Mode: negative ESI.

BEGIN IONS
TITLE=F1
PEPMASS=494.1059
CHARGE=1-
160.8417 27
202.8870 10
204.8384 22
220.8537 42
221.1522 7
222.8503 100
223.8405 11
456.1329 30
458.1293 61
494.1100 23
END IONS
Reads as inorganic or metal-containing ion. Estimated probability 0.80. Eluted at 401 s.

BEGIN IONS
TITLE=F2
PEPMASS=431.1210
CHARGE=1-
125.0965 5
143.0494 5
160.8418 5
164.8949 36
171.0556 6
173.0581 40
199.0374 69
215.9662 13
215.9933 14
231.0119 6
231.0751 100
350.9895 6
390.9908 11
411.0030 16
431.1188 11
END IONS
No annotation. Eluted at 447 s.

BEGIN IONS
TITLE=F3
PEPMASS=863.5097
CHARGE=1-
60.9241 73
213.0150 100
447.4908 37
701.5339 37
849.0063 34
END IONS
Best ion formula, uncertain: C47H76O12P-. Another ion of the same compound would help confirm this. Eluted at 451 s.

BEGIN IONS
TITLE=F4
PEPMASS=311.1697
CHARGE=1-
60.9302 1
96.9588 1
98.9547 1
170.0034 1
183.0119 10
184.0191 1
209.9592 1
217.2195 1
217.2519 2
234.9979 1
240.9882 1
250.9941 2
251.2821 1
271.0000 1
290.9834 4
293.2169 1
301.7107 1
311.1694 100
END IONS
C17H27O3S-; most likely C17H28O3S as [M-H]-. No structure assigned. Eluted at 440 s.

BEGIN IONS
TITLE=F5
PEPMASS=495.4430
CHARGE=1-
128.1180 1
186.8719 2
204.8396 2
206.8360 2
210.9493 2
218.1767 6
220.8539 2
222.8498 12
223.8501 2
224.8468 3
352.2394 1
361.4061 1
414.9888 1
433.4425 14 C30H57O- (loss of CH2O3)
454.2084 1
457.1371 2
458.1300 3
459.1349 6
460.1274 4
477.4326 31 C31H57O3- (loss of H2O)
495.4432 100 precursor
END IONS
C31H59O4-; most likely C31H60O4 as [M-H]-. No structure assigned. Class: Fatty Acyls. Estimated probability 0.90. Eluted at 443 s.
Candidates for C31H60O4 [M-H]-, with the chance of each: hentriacontanedioic acid, O=C(O)CCCCCCCCCCCCCCCCCCCCCCCCCCCCCC(=O)O, p=0.09; 4-(5,9-diethyl-7-methyltridecan-7-yl)tridecanedioic acid, CCCCC(CC)CC(C)(CC(CC)CCCC)C(CCCCCCCCC(=O)O)CCC(=O)O, p=0.04; 4-(5,9-diethyltridecan-7-yl)tetradecanedioic acid, CCCCC(CC)CC(CC(CC)CCCC)C(CCCCCCCCCC(=O)O)CCC(=O)O, p=0.04; something else, p=0.83

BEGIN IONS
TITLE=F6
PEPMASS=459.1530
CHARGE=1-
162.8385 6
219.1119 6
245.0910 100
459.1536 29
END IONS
Tentative formulas, best first: C21H23N4O8- (49% of fragment height). Eluted at 422 s.

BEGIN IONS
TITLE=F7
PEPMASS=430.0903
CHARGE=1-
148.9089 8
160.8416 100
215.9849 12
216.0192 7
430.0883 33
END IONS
Reads as inorganic or metal-containing ion. Estimated probability 0.80. Eluted at 406 s.

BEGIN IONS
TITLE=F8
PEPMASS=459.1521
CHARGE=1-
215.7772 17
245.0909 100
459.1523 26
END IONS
Tentative formulas, best first: C21H23N4O8- (52% of fragment height). Eluted at 450 s.

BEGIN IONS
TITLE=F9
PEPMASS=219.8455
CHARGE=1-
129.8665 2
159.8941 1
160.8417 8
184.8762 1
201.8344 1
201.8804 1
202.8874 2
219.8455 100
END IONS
Reads as inorganic or metal-containing ion. Estimated probability 0.80. Eluted at 413 s.

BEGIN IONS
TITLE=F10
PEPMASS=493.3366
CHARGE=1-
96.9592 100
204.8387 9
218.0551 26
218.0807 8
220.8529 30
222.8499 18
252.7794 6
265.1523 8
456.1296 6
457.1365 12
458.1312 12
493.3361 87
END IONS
Best ion formula, uncertain: C29H49O4S-. Eluted at 416 s.

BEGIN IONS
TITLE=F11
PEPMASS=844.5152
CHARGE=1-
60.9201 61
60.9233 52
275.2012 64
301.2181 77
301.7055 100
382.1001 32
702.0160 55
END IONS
Best ion formula, uncertain: C47H75NO10P-. Some main peaks are unassigned, so the spectrum may be mixed. The spectrum may be mixed. Eluted at 429 s.

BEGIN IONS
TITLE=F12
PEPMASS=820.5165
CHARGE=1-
78.9582 6
82.9983 4 H3O5-
168.0422 13
184.1304 5
215.8490 27
215.8762 25
231.2122 9 C17H27-
275.2023 100 C18H27O2-
277.2177 99 C18H29O2-
467.8143 5
472.2674 5
561.6805 6
721.5444 5
END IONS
C45H75NO10P-; most likely C44H74NO8P as [M+HCOO]-. No structure assigned. Estimated probability 0.80. Eluted at 446 s.

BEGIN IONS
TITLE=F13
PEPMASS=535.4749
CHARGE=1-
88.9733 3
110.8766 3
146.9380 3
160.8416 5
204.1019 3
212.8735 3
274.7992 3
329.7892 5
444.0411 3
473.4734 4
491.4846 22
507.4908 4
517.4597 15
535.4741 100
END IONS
Best ion formula, uncertain: C34H63O4-. This scan alone may not settle the call. Eluted at 443 s.

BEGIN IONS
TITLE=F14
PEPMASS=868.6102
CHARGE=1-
62.0696 10
67.0339 9
279.2341 15 C18H31O2-
281.2498 100 C18H33O2-
347.2601 36 C22H35O3-
743.6996 12
815.5842 12 C45H84O10P- (loss of C3H3N)
END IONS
Best ion formula, uncertain: C48H87NO10P-. Estimated probability 0.65. Eluted at 428 s.

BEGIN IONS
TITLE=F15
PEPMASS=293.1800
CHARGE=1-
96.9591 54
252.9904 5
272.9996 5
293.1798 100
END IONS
C14H29O4S-; most likely C14H30O4S as [M-H]-. No structure assigned. Eluted at 421 s.

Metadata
Organism: Danio rerio
MS platform: Thermo Q Exactive HF-X Orbitrap
Preparation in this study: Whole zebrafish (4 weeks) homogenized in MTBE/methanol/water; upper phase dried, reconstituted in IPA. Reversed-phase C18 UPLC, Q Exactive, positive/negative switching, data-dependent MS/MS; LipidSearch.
Time: 4 weeks
Method: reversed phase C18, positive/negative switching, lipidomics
Genotype: wild type
Material: muscle
Sample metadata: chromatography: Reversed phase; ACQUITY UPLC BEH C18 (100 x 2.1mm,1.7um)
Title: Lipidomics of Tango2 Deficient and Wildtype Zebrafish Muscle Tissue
